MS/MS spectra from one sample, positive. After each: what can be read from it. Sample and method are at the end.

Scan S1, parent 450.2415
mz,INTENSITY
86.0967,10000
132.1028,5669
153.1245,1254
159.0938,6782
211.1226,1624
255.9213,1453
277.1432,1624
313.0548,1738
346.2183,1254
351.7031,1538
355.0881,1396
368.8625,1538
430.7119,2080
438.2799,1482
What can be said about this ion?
Fragments with one fitting formula: 86.0967 C5H12N+. Commonly read as 86.0967 (leucine or isoleucine immonium), though other structures fit. No confident formula. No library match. Retention time: 3.4 min.

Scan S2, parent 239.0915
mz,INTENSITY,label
91.0544,721,C7H7+
128.0598,636,
133.0645,1200,C9H9O+
147.0822,621,
165.0562,2350,
175.0735,786,
178.0644,607,
179.0425,643,
179.0694,10000,C10H11O3+ (loss of C2H4O2)
193.0865,8745,C11H13O3+ (loss of CH2O2)
194.0907,1593,
221.0823,1636,
222.0885,1350,C12H14O4+•
239.0917,8784,C12H15O5+ precursor
Annotation?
Ion C12H15O5+, likely [M+H]+ of C12H14O5; structure open. Retention time: 3.4 min.
Possible structures for C12H14O5 [M+H]+ (probability): 3-carboxy-4-methyl-5-propylene-2-furanpropanoic acid, CC=Cc1oc(CCC(=O)O)c(C(=O)O)c1C 31% | 3,4-dimethyl-5-carboxyethyl-2-furanacrylic acid, Cc1c(C=CC(=O)O)oc(CCC(=O)O)c1C 5% | not listed 64%

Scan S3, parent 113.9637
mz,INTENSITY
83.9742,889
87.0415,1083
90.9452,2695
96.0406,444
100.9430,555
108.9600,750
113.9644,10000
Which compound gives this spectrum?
Likely iron adduct ion: FeC2H4NO+. A better scan would help confirm this. Retention time: 3.4 min.

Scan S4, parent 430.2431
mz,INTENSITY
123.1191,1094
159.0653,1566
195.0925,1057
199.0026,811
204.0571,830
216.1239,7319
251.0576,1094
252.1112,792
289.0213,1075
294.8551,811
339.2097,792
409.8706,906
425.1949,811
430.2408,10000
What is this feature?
Best ion formula, uncertain: C21H36NO8+. A better scan would help confirm this. Retention time: 3.3 min.

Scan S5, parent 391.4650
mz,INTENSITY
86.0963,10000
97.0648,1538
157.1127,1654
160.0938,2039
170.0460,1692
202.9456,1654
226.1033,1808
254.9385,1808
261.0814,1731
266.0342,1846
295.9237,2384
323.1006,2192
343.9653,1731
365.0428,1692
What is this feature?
Fragments with one fitting formula: 97.0648 C6H9O+, 86.0963 C5H12N+. Commonly read as 86.0963 (leucine or isoleucine immonium), though other structures fit. No confident formula. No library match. Retention time: 3.4 min.

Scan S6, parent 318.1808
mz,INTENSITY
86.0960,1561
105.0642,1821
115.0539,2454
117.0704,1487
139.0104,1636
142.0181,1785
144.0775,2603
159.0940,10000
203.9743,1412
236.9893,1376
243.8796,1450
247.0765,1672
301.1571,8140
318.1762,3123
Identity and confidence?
Ion C17H24N3O3+, likely [M+H]+ of C17H23N3O3; structure open. Some main peaks are unassigned, so the spectrum may be mixed. Retention time: 3.3 min.

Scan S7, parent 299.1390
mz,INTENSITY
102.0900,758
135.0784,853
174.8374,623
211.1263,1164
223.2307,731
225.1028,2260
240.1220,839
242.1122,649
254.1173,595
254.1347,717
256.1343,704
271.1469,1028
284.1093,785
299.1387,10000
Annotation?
Best ion formula, uncertain: C17H19N2O3+. Retention time: 3.4 min.

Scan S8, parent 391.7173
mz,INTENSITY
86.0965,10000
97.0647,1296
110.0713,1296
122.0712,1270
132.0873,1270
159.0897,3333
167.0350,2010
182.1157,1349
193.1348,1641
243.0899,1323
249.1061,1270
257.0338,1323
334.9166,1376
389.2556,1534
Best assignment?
Fragments with one fitting formula: 122.0712 C6H8N3+, 110.0713 C5H8N3+, 97.0647 C6H9O+, 86.0965 C5H12N+. Commonly read as 86.0965 (leucine or isoleucine immonium), though other structures fit. No confident formula. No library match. Retention time: 3.4 min.

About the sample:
Organism: Homo sapiens
Mass spectrometer: maXis 4G
Preparation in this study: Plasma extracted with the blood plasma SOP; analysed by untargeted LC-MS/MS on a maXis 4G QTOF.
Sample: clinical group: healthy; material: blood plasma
Data set: Nobel twin study blood plasma
